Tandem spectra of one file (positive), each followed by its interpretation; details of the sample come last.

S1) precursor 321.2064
{"peak_list": [[81.070,32,"C6H9+"],[85.065,38,"C5H9O+"],[93.070,27,"C7H9+"],[95.086,83,"C7H11+"],[105.070,28,"C8H9+"],[107.086,42,"C8H11+"],[109.065,28,"C7H9O+"],[109.101,32,"C8H13+"],[119.086,33,"C9H11+"],[121.101,30,"C9H13+"],[123.081,27,"C8H11O+"],[131.086,32,"C10H11+"],[133.101,30,"C10H13+"],[145.101,26,"C11H13+"],[151.076,41,"C9H11O2+"],[153.055,49,"C8H9O3+"],[159.117,27,"C12H15+"],[191.107,26,"C12H15O2+"],[193.086,100,"C11H13O3+"],[215.144,26,"C15H19O+"],[243.138,28,"C16H19O2+ (C3H10O2 lost)"],[257.154,31,"C17H21O2+ (C2H8O2 lost)"],[261.149,32,"C16H21O3+ (C3H8O lost)"],[275.164,29,"C17H23O3+ (C2H6O lost)"],[285.185,43,"C19H25O2+ (2 H2O lost)"],[303.159,64],[303.196,59,"C19H27O3+ (H2O lost)"],[321.206,72,"C19H29O4+ (precursor)"]]}
Assignment: Likely formula C19H28O4 ([M+H]+, ion C19H29O4+). Estimated probability 0.75. RT = 480 s

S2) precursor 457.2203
{"peak_list": [[81.070,5,"C6H9+"],[93.070,5,"C7H9+"],[95.049,5,"C6H7O+"],[95.085,7,"C7H11+"],[97.065,4,"C6H9O+"],[105.070,4,"C8H9+"],[107.085,7,"C8H11+"],[109.065,5,"C7H9O+"],[109.102,7,"C8H13+"],[119.085,6,"C9H11+"],[121.101,6,"C9H13+"],[123.117,4,"C9H15+"],[131.085,5,"C10H11+"],[133.101,6,"C10H13+"],[135.080,6,"C9H11O+"],[137.096,4,"C9H13O+"],[143.085,4,"C11H11+"],[145.101,6,"C11H13+"],[147.116,5,"C11H15+"],[149.096,5,"C10H13O+"],[157.101,5,"C12H13+"],[161.096,5,"C11H13O+"],[203.104,31,"C11H16NaO2+"],[233.115,61,"C12H18NaO3+"],[247.094,44,"C12H16NaO4+"],[421.155,5],[425.193,4,"C23H30NaO6+ (CH4O lost)"],[457.218,100,"C24H34NaO7+ (precursor)"]]}
Assignment: Likely formula C24H34O7 ([M+Na]+, ion C24H34NaO7+). Estimated probability 0.81. RT = 541 s

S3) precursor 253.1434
{"peak_list": [[83.049,25,"C5H7O+"],[85.029,51,"C4H5O2+"],[95.086,24,"C7H11+"],[107.086,41,"C8H11+"],[109.101,25,"C8H13+"],[119.086,36,"C9H11+"],[121.101,23,"C9H13+"],[127.039,27,"C6H7O3+"],[133.101,43,"C10H13+"],[135.080,36,"C9H11O+"],[137.096,27,"C9H13O+"],[147.080,25,"C10H11O+"],[147.117,24,"C11H15+"],[151.112,23,"C10H15O+"],[161.096,57,"C11H13O+ (C3H8O3 lost)"],[167.107,29,"C10H15O2+ (C4H6O2 lost)"],[175.112,30,"C12H15O+ (C2H6O3 lost)"],[179.107,55,"C11H15O2+ (C3H6O2 lost)"],[193.122,57,"C12H17O2+ (C2H4O2 lost)"],[195.102,23,"C11H15O3+ (C3H6O lost)"],[207.102,23,"C12H15O3+ (C2H6O lost)"],[207.138,31,"C13H19O2+ (CH2O2 lost)"],[211.052,100],[211.133,31,"C12H19O3+ (C2H2O lost)"],[221.117,67,"C13H17O3+ (CH4O lost)"],[235.133,38,"C14H19O3+ (H2O lost)"],[235.170,22],[253.143,76,"C14H21O4+ (precursor)"]]}
Assignment: Ion formula C14H21O4+; adduct and structure open. Estimated probability 1.00. RT = 495 s

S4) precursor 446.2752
{"peak_list": [[83.049,2],[111.044,2],[153.055,4],[181.050,10,"C9H9O4+"],[191.107,5,"C12H15O2+"],[209.117,41,"C12H17O3+"],[219.102,4,"C13H15O3+"],[237.112,100,"C13H17O4+"],[265.181,4],[293.175,46],[355.176,8],[411.238,61,"C22H35O7+ (H2O + NH3 lost)"],[423.058,2],[429.248,4,"C22H37O8+ (NH3 lost)"]]}
Assignment: Likely formula C22H36O8 ([M+NH4]+, ion C22H40NO8+). Estimated probability 0.81. RT = 485 s

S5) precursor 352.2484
{"peak_list": [[93.070,16,"C7H9+"],[95.086,18,"C7H11+"],[97.065,16,"C6H9O+"],[107.086,25,"C8H11+"],[109.065,15,"C7H9O+"],[113.096,22,"C7H13O+"],[131.086,14,"C10H11+"],[133.101,14,"C10H13+"],[135.081,14,"C9H11O+"],[138.091,75],[155.107,88,"C9H15O2+"],[159.117,13,"C12H15+"],[171.117,13,"C13H15+"],[197.105,60,"C10H15NO3+•"],[253.159,14,"C18H21O+ (C2H13NO3 lost)"],[257.154,23,"C17H21O2+ (C3H13NO2 lost)"],[260.074,27],[271.169,70,"C18H23O2+ (C2H11NO2 lost)"],[275.164,21,"C17H23O3+ (C3H11NO lost)"],[281.155,17],[289.180,43,"C18H25O3+ (C2H9NO lost)"],[299.164,47],[303.159,18],[317.139,15],[317.175,100],[317.211,13,"C20H29O3+ (H2O + NH3 lost)"],[335.148,25],[335.185,84]]}
Assignment: Ion formula C20H34NO4+; adduct and structure open. Estimated probability 0.99. RT = 489 s

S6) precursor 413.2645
{"peak_list": [[81.070,11,"C6H9+"],[83.049,44,"C5H7O+"],[93.070,20,"C7H9+"],[95.049,33,"C6H7O+"],[95.086,32,"C7H11+"],[105.070,11,"C8H9+"],[107.086,40,"C8H11+"],[109.065,13,"C7H9O+"],[119.086,9,"C9H11+"],[121.101,34,"C9H13+"],[123.081,24,"C8H11O+"],[137.096,15,"C9H13O+"],[139.112,43,"C9H15O+"],[140.107,12,"C8H14NO+"],[159.116,10,"C12H15+"],[161.096,12,"C11H13O+"],[163.112,44,"C11H15O+"],[165.091,92,"C10H13O2+"],[175.112,10,"C12H15O+"],[179.143,22,"C12H19O+"],[189.091,11,"C12H13O2+"],[214.144,13,"C11H20NO3+"],[239.180,10,"C18H23+"],[285.186,19,"C19H25O2+"],[342.210,10],[360.218,68,"C21H30NO4+ (2 H2O + NH3 lost)"],[378.229,100],[396.239,47,"C21H34NO6+ (NH3 lost)"]]}
Assignment: Likely formula C21H33NO6 ([M+NH4]+, ion C21H37N2O6+). Estimated probability 0.87. RT = 486 s

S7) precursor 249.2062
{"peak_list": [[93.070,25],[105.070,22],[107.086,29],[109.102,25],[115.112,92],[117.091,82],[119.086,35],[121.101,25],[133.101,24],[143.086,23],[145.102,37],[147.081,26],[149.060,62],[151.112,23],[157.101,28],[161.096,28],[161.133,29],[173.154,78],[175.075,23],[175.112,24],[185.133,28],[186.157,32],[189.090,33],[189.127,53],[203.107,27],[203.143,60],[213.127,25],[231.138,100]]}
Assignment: Likely formula C13H28O4 ([M+H]+, ion C13H29O4+). RT = 479 s

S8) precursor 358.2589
{"peak_list": [[81.070,35,"C6H9+"],[93.070,33,"C7H9+"],[95.049,35,"C6H7O+"],[95.086,41,"C7H11+"],[107.086,47,"C8H11+"],[109.101,33,"C8H13+"],[119.086,51,"C9H11+"],[121.101,40,"C9H13+"],[123.081,38,"C8H11O+"],[127.076,53,"C7H11O2+"],[133.102,45,"C10H13+"],[135.080,33,"C9H11O+"],[137.096,32,"C9H13O+"],[149.096,43,"C10H13O+"],[155.107,31,"C9H15O2+"],[161.097,33,"C11H13O+"],[165.091,36,"C10H13O2+"],[193.122,34,"C12H17O2+"],[196.996,41],[207.102,53],[287.201,33,"C19H27O2+ (H9NO3 lost)"],[291.161,56],[295.191,53,"C17H27O4+ (C2H9NO lost)"],[305.212,100,"C19H29O3+ (2 H2O + NH3 lost)"],[309.169,42],[323.184,35],[323.222,32,"C19H31O4+ (H2O + NH3 lost)"],[340.158,61]]}
Assignment: Best ion formula, uncertain: C19H36NO5+. Estimated probability 0.78. RT = 523 s

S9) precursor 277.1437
{"peak_list": [[81.070,29,"C6H9+"],[83.086,34,"C6H11+"],[95.086,26,"C7H11+"],[105.070,27,"C8H9+"],[107.085,35,"C8H11+"],[109.065,25,"C7H9O+"],[109.101,26,"C8H13+"],[119.086,36,"C9H11+"],[121.102,30,"C9H13+"],[123.081,27,"C8H11O+"],[131.086,28,"C10H11+"],[133.101,38,"C10H13+"],[147.117,29,"C11H15+"],[157.101,45,"C12H13+"],[159.117,52,"C12H15+"],[171.117,44,"C13H15+"],[173.133,62,"C13H17+"],[175.112,52,"C12H15O+"],[189.128,45,"C13H17O+ (C3H4O3 lost)"],[201.128,25,"C14H17O+ (C2H4O3 lost)"],[203.107,27,"C13H15O2+ (C3H6O2 lost)"],[217.123,35,"C14H17O2+ (C2H4O2 lost)"],[217.159,33],[231.139,48,"C15H19O2+ (CH2O2 lost)"],[231.174,27],[259.133,30,"C16H19O3+ (H2O lost)"],[259.170,100],[277.144,52,"C16H21O4+ (precursor)"]]}
Assignment: Ion formula C16H21O4+; adduct and structure open. Estimated probability 0.99. RT = 559 s

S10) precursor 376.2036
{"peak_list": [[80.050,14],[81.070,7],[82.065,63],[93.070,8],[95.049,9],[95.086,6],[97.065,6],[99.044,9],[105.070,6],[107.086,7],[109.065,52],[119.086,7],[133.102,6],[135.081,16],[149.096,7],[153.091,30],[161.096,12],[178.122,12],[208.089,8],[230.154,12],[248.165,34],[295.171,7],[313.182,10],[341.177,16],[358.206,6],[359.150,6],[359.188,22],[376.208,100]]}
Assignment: Small ions: 153.091 C9H13O2+, 149.096 C10H13O+, 135.081 C9H11O+, 119.086 C9H11+, 109.065 C7H9O+, 107.086 C8H11+, 105.070 C8H9+, 99.044 C5H7O2+, 97.065 C6H9O+, 95.086 C7H11+, 95.049 C6H7O+, 93.070 C7H9+, 82.065 C5H8N+, 81.070 C6H9+, 80.050 C5H6N+. Ranked ion formulas (unconfirmed): C22H31ClNO2+ 0.27. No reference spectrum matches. RT = 479 s

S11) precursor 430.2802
{"peak_list": [[81.070,7,"C6H9+"],[83.049,6,"C5H7O+"],[85.065,5,"C5H9O+"],[93.070,7,"C7H9+"],[95.049,5,"C6H7O+"],[95.086,11,"C7H11+"],[97.065,5,"C6H9O+"],[101.060,5,"C5H9O2+"],[107.085,10,"C8H11+"],[109.065,9,"C7H9O+"],[109.101,8,"C8H13+"],[121.065,6,"C8H9O+"],[121.101,6,"C9H13+"],[123.081,5,"C8H11O+"],[131.086,7,"C10H11+"],[133.101,6,"C10H13+"],[137.060,5,"C8H9O2+"],[145.101,5,"C11H13+"],[149.096,6,"C10H13O+"],[163.111,5,"C11H15O+"],[167.071,12,"C9H11O3+"],[175.111,5,"C12H15O+"],[193.122,23,"C12H17O2+"],[199.097,5,"C10H15O4+"],[205.122,5,"C13H17O2+"],[221.117,100,"C13H17O3+"],[339.181,76],[395.248,13]]}
Assignment: Best ion formula, uncertain: C22H40NO7+. Estimated probability 0.56. RT = 543 s

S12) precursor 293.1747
{"peak_list": [[81.070,24,"C6H9+"],[93.070,30,"C7H9+"],[95.086,59,"C7H11+"],[99.081,26,"C6H11O+"],[107.086,43,"C8H11+"],[109.065,25,"C7H9O+"],[119.086,31,"C9H11+"],[121.101,33,"C9H13+"],[123.080,24,"C8H11O+"],[131.086,25,"C10H11+"],[133.101,31,"C10H13+"],[135.080,45,"C9H11O+"],[137.096,28,"C9H13O+"],[145.101,35,"C11H13+"],[147.117,24,"C11H15+"],[149.096,30,"C10H13O+"],[159.117,37,"C12H15+"],[163.112,23,"C11H15O+"],[173.097,25,"C12H13O+"],[173.133,32,"C13H17+"],[189.128,27,"C13H17O+"],[201.128,29,"C14H17O+ (C3H8O3 lost)"],[215.143,29,"C15H19O+ (C2H6O3 lost)"],[233.154,26,"C15H21O2+ (C2H4O2 lost)"],[247.169,27,"C16H23O2+ (CH2O2 lost)"],[275.164,61,"C17H23O3+ (H2O lost)"],[275.201,100],[293.174,65,"C17H25O4+ (precursor)"]]}
Assignment: Ion formula C17H25O4+; adduct and structure open. Estimated probability 0.99. RT = 478 s

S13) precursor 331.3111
{"peak_list": [[79.055,5,"C6H7+"],[81.070,31,"C6H9+"],[84.081,57,"C5H10N+"],[86.097,9,"C5H12N+"],[93.070,6,"C7H9+"],[95.086,9,"C7H11+"],[96.081,7,"C6H10N+"],[98.097,36,"C6H12N+"],[98.984,19],[107.086,9,"C8H11+"],[112.112,5,"C7H14N+"],[121.065,4],[125.108,7,"C7H13N2+"],[135.081,9],[145.101,7,"C11H13+"],[152.144,6,"C10H18N+"],[154.159,7,"C10H20N+"],[163.076,34],[166.159,6,"C11H20N+"],[181.086,10],[191.070,5],[193.086,5],[193.170,8,"C12H21N2+"],[195.186,9,"C12H23N2+"],[209.081,5],[234.222,22,"C16H28N+ (C6H11N lost)"],[313.180,7],[331.311,100,"C22H39N2+ (precursor)"]]}
Assignment: Likely formula C22H38N2 ([M+H]+, ion C22H39N2+). Estimated probability 0.72. RT = 558 s

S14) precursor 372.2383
{"peak_list": [[81.070,17,"C6H9+"],[93.070,19,"C7H9+"],[95.049,100,"C6H7O+"],[95.086,21,"C7H11+"],[97.065,15,"C6H9O+"],[107.086,21,"C8H11+"],[109.065,21,"C7H9O+"],[109.101,21,"C8H13+"],[119.085,18,"C9H11+"],[121.101,15,"C9H13+"],[123.080,20,"C8H11O+"],[133.101,23,"C10H13+"],[135.080,20,"C9H11O+"],[137.096,20,"C9H13O+"],[145.101,18,"C11H13+"],[149.096,19,"C10H13O+"],[151.076,15,"C9H11O2+"],[155.071,19,"C8H11O3+"],[157.101,15,"C12H13+"],[209.118,16,"C12H17O3+"],[247.133,15],[259.170,15,"C17H23O2+"],[295.191,31,"C17H27O4+ (C2H7NO2 lost)"],[305.175,25,"C18H25O4+ (CH9NO2 lost)"],[323.148,22],[323.186,19,"C18H27O5+ (CH7NO lost)"],[337.200,21,"C19H29O5+ (H2O + NH3 lost)"],[372.236,22,"C19H34NO6+ (precursor)"]]}
Assignment: Best ion formula, uncertain: C19H34NO6+. Estimated probability 0.81. RT = 501 s.
Ranked candidates for C19H30O6 [M+NH4]+: C=C(C)CC1OC(=O)CC(O)CCC(C)(O)C(OC(C)=O)C=CC1C (10%); C=C(C)C1OC(=O)CCC(O)CCC(C)(O)C(OC(C)=O)C=CC1C (8%); other (82%)

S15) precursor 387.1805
{"peak_list": [[79.055,3],[81.070,2],[85.029,3],[85.065,2],[93.070,5,"C7H9+"],[95.049,3],[95.086,4],[97.065,2],[105.070,100,"C8H9+"],[107.086,3],[109.065,2],[109.101,2],[119.086,3],[120.102,3],[121.065,11,"C8H9O+"],[121.101,3],[123.081,2],[131.086,2],[145.101,3],[157.102,2],[159.081,2],[161.096,3],[175.113,2],[177.091,3],[268.264,65],[352.221,4],[369.204,4],[387.178,14,"C22H27O6+ (precursor)"]]}
Assignment: [M+H]+ of C22H26O6; best candidate, uncertain: Cc1ccc(C2OC3COC(c4ccc(C)cc4)OC3C(C(O)CO)O2)cc1. Estimated probability 0.64. RT = 533 s.
Ranked candidates for C22H26O6 [M+H]+: Cc1ccc(C2OC3COC(c4ccc(C)cc4)OC3C(C(O)CO)O2)cc1 (64%); other (36%)

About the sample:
Source given for the study: Ocean Environmental Samples
Mass spectrometer: Q Exactive
Run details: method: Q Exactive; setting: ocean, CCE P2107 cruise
Study: 220420 CCEP2107JA EnvMetabOrbi
Accession: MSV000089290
